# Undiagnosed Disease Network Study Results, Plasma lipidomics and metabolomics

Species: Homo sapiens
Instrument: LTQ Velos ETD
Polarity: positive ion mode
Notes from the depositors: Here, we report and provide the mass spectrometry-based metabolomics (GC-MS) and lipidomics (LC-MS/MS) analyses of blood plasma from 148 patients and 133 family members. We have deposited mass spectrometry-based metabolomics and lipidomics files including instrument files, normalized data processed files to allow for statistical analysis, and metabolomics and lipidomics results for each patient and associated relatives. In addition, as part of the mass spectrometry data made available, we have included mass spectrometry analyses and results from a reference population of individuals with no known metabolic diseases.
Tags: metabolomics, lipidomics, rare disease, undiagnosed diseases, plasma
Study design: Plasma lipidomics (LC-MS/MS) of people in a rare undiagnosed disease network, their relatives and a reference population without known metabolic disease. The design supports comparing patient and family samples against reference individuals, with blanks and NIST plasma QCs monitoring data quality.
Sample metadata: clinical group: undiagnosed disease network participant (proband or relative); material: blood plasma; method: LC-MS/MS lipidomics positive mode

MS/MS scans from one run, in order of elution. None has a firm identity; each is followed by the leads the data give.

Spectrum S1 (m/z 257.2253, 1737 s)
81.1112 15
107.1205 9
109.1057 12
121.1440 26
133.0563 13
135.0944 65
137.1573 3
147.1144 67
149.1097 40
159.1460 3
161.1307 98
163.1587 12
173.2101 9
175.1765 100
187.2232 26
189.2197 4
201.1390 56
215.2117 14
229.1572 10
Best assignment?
Composition C19H29+; not identified further. A better scan would help confirm this. Much of the strong signal is not assigned to this ion.

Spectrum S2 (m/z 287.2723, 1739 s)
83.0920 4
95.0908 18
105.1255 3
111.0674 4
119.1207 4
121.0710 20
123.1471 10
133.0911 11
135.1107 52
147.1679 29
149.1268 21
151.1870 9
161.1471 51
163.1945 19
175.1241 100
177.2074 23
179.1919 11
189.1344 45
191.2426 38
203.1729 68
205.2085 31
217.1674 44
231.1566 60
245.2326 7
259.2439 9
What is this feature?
Composition C21H35+; not identified further. A better scan would help confirm this. Much of the strong signal is not assigned to this ion.

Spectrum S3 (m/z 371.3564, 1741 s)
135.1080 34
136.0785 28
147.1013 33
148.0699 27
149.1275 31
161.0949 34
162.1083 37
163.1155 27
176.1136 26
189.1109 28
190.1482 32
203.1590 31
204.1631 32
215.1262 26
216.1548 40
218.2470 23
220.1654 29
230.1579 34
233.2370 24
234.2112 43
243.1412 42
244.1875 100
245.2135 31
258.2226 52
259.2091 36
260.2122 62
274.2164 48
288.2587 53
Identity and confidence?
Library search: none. Formula: undetermined. By mass alone: 149.1275 C6H17N2O2+, 147.1013 C7H15O3+.

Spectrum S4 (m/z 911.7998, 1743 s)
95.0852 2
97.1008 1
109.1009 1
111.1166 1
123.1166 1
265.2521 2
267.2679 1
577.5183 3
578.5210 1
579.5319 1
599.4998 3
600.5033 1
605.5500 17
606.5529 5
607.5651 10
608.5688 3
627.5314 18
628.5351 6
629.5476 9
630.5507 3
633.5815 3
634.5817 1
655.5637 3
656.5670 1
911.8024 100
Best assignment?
Likely formula C57H108O6 ([M+Na]+, ion C57H108NaO6+). Class: Glycerolipids. Confidence 0.87.

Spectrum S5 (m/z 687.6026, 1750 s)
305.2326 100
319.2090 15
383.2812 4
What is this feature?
Best ion formula, uncertain: C46H80NaO2+. A better scan would help confirm this. Much of the strong signal is not assigned to this ion.

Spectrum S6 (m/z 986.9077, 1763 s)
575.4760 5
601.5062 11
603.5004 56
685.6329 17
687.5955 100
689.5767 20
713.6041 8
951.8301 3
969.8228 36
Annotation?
Composition C63H120NO6+; not identified further. A better scan would help confirm this.

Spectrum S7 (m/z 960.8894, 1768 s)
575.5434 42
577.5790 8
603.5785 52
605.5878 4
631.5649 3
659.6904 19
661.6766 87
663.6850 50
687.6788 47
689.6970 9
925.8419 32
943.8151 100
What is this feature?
Best ion formula, uncertain: C61H118NO6+. A better scan would help confirm this.

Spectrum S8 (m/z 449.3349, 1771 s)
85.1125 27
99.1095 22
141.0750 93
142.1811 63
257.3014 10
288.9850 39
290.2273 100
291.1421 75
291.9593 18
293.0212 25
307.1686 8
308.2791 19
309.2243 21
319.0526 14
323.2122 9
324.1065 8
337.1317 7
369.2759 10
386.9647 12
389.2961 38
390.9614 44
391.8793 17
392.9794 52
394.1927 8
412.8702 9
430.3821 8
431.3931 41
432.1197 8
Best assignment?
Best ion formula, uncertain: C26H45N2O4+. A better scan would help confirm this. Much of the strong signal is not assigned to this ion.

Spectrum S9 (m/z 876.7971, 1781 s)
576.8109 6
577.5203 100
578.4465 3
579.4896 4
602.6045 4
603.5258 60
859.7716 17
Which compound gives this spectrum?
Composition C55H106NO6+; not identified further.

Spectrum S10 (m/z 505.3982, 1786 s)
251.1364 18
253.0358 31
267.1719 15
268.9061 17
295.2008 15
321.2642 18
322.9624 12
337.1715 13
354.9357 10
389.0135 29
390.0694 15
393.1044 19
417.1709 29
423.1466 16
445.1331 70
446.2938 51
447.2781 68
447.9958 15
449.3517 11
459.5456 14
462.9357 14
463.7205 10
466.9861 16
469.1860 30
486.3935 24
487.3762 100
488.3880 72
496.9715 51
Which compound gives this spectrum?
Best ion formula, uncertain: C30H53N2O4+. A better scan would help confirm this. Much of the strong signal is not assigned to this ion.

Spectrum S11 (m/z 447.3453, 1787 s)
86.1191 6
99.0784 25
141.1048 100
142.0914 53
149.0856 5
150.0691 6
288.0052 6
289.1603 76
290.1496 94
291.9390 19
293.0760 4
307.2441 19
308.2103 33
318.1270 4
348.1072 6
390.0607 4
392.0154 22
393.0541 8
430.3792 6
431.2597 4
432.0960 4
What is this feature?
Best ion formula, uncertain: C28H47O4+. A better scan would help confirm this. Much of the strong signal is not assigned to this ion.

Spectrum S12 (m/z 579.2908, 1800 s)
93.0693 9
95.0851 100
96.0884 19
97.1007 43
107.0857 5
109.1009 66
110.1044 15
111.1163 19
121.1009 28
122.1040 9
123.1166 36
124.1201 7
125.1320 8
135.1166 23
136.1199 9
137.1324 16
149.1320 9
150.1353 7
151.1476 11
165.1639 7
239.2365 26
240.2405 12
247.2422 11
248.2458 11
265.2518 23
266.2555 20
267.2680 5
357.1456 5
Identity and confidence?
Best ion formula, uncertain: C32H44NaO8+. A better scan would help confirm this. Confidence 0.69.

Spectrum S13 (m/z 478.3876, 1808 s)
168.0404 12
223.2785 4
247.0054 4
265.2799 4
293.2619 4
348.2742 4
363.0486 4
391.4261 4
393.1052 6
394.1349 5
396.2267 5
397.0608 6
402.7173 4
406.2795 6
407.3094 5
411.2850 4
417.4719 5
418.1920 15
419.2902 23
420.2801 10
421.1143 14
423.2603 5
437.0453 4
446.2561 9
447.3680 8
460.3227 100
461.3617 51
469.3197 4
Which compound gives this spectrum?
Best ion formula, uncertain: C29H52NO4+. Much of the strong signal is not assigned to this ion.

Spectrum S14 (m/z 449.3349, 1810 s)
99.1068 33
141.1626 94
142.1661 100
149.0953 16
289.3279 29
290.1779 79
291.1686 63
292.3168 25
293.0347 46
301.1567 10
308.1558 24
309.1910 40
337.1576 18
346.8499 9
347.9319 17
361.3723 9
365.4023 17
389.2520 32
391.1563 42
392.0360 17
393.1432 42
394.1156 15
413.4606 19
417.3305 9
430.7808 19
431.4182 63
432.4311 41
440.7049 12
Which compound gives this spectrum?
Best ion formula, uncertain: C26H45N2O4+. A better scan would help confirm this.

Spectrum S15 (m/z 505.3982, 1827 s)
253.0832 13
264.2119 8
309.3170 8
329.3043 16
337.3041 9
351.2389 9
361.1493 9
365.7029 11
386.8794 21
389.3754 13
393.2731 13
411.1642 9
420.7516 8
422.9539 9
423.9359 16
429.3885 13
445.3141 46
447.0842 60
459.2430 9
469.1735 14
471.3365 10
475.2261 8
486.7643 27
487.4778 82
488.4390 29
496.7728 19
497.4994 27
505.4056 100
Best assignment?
Best ion formula, uncertain: C30H53N2O4+. A better scan would help confirm this.
